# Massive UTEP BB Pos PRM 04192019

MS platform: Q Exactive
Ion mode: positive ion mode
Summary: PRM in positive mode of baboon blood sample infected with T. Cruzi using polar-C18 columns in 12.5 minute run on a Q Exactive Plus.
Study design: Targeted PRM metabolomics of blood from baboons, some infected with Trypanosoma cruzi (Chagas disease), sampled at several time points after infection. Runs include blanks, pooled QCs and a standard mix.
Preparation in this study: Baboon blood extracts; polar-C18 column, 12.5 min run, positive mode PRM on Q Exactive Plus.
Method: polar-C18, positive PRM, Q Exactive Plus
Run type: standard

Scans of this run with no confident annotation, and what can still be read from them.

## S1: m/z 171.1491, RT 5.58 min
171.149[1000] [precursor],148.977[275],148.018[22],146.961[68],130.966[233],130.008[25],128.951[157],125.961[31],107.951[52],93.057[48],92.050[63] [C6H6N+ (loss of C3H13NO)],89.940[60],89.071[613] [C3H9N2O+ (loss of C6H10)],88.953[96],83.086[86] [C6H11+ (loss of C3H8N2O)],72.045[319] [C3H6NO+ (loss of C6H13N)],69.070[20],55.055[25] [C4H7+ (loss of C5H12N2O)]
Interpretation: Tentatively 3-Cyclohexyl-1,1-dimethylurea, CN(C)C(=O)NC1CCCCC1 (C9H18N2O, [M+H]+). (p = 0.57).
Structure candidates for C9H18N2O [M+H]+, most likely first: 3-Cyclohexyl-1,1-dimethylurea, CN(C)C(=O)NC1CCCCC1 (0.57); none of these (0.43)

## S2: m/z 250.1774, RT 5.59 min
250.177[1000] [precursor],233.190[5],233.153[9],226.954[14],226.923[11],215.179[5],208.943[12],193.122[11],149.023[13],135.117[10] [C10H15+ (loss of C3H10NNaO2)],133.101[10] [C10H13+ (loss of C3H12NNaO2)],123.117[5] [C9H15+ (loss of C4H10NNaO2)],117.091[14] [C6H13O2+ (loss of C7H12NNa)],109.101[13] [C8H13+ (loss of C5H12NNaO2)],107.086[11] [C8H11+ (loss of C5H14NNaO2)],97.065[8] [C6H9O+ (loss of C7H16NNaO)],95.086[21] [C7H11+ (loss of C6H14NNaO2)],93.070[9] [C7H9+ (loss of C6H16NNaO2)],83.086[11] [C6H11+ (loss of C7H14NNaO2)],81.070[15] [C6H9+ (loss of C7H16NNaO2)],69.070[10] [C5H9+ (loss of C8H16NNaO2)],67.055[5] [C5H7+ (loss of C8H18NNaO2)],59.050[119] [C3H7O+ (loss of C10H18NNaO)],57.071[25] [C4H9+ (loss of C9H16NNaO2)]
Interpretation: [M+Na]+ of C13H25NO2; a weak lead is 13-aminotridec-8-enoic acid, NCCCCC=CCCCCCCC(=O)O or something close to it. Another ion of the same compound would help confirm this. (p = 0.61)

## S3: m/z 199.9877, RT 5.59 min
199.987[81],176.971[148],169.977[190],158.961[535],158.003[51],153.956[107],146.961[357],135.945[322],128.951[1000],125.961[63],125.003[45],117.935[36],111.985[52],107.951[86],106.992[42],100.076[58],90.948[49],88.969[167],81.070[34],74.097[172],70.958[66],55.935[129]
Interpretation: Reads as inorganic or metal-containing ion. (p = 0.80)

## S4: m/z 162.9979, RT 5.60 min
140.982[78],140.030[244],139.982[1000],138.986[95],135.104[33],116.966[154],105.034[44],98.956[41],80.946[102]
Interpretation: Reads as inorganic or metal-containing ion. (p = 0.80)

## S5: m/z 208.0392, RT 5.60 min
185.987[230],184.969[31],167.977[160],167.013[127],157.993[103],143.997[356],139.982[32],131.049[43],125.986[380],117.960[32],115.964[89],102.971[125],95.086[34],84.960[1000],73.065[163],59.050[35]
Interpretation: Probably not a sample metabolite as such: calcium adduct ion, CaC7H10N3O2+. (p = 0.63)

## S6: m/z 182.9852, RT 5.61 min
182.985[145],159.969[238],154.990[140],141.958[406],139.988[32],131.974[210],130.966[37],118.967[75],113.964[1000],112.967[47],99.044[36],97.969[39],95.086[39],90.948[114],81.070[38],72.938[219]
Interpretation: Reads as inorganic or metal-containing ion. (p = 0.80)

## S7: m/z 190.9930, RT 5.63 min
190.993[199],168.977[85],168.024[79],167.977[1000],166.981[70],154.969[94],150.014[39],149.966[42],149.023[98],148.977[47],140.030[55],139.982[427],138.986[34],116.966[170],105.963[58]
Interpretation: Reads as inorganic or metal-containing ion. (p = 0.80)

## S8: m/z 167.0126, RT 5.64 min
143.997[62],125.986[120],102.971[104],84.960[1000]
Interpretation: Reads as inorganic or metal-containing ion. (p = 0.80)

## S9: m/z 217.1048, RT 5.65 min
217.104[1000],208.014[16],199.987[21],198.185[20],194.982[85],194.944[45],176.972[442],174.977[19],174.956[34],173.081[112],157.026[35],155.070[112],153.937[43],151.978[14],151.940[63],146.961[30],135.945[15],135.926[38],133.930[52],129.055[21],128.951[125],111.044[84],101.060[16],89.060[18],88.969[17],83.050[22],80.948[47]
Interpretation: Reads as inorganic or metal-containing ion. (p = 0.80)

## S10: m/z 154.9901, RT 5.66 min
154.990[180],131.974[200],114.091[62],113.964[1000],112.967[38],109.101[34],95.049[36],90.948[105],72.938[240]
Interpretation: Reads as inorganic or metal-containing ion. (p = 0.80)

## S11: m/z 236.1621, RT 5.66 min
236.163[1000] [precursor],219.210[97],218.104[117],217.101[601],213.922[156],208.014[116],190.988[150],183.912[86],179.107[461],172.977[130],135.117[103] [C10H15+ (loss of C2H8NNaO2)],133.101[89] [C10H13+ (loss of C2H10NNaO2)],123.117[116] [C9H15+ (loss of C3H8NNaO2)],121.101[166] [C9H13+ (loss of C3H10NNaO2)],113.060[193] [C6H9O2+ (loss of C6H14NNa)],109.102[157] [C8H13+ (loss of C4H10NNaO2)],99.987[106],97.065[98] [C6H9O+ (loss of C6H14NNaO)],95.086[172] [C7H11+ (loss of C5H12NNaO2)],93.070[108] [C7H9+ (loss of C5H14NNaO2)],91.054[90] [C7H7+ (loss of C5H16NNaO2)],87.044[86] [C4H7O2+ (loss of C8H16NNa)],83.086[123] [C6H11+ (loss of C6H12NNaO2)],81.070[142] [C6H9+ (loss of C6H14NNaO2)],73.065[87] [C4H9O+ (loss of C8H14NNaO)],69.070[139] [C5H9+ (loss of C7H14NNaO2)],59.050[104] [C3H7O+ (loss of C9H16NNaO)],57.071[378] [C4H9+ (loss of C8H14NNaO2)]
Interpretation: Best ion formula, uncertain: C12H23NNaO2+. (p = 0.56)

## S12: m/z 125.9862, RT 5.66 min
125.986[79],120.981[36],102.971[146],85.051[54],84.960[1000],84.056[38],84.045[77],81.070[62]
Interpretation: Probably not a sample metabolite as such: calcium adduct ion, CaC3H4NO2+. (p = 0.65)

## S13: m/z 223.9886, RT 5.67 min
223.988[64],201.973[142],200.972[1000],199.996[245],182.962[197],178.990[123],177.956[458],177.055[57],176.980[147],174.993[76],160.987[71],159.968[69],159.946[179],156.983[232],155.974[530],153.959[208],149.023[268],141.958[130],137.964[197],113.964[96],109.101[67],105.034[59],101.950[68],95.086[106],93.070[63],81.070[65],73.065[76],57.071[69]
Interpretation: Reads as inorganic or metal-containing ion. (p = 0.80)

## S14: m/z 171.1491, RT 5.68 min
171.149[1000] [precursor],148.977[243],148.018[21],146.961[63],130.966[218],130.008[27],128.951[140],125.961[29],107.951[48],102.092[21],93.058[49],92.050[55] [C6H6N+ (loss of C3H13NO)],89.940[48],89.071[596] [C3H9N2O+ (loss of C6H10)],88.953[94],88.076[41] [C4H10NO+ (loss of C5H9N)],83.086[81] [C6H11+ (loss of C3H8N2O)],72.045[309] [C3H6NO+ (loss of C6H13N)],69.070[26] [C5H9+ (loss of C4H10N2O)],55.055[24]
Interpretation: Tentatively 3-Cyclohexyl-1,1-dimethylurea, CN(C)C(=O)NC1CCCCC1 (C9H18N2O, [M+H]+). (p = 0.57).
Structure candidates for C9H18N2O [M+H]+, most likely first: 3-Cyclohexyl-1,1-dimethylurea, CN(C)C(=O)NC1CCCCC1 (0.57); none of these (0.43)

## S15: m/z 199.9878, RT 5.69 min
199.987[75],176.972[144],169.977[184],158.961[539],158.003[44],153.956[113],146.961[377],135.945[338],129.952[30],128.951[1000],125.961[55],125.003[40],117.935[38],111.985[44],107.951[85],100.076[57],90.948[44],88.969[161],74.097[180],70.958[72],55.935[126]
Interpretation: Reads as inorganic or metal-containing ion. (p = 0.80)
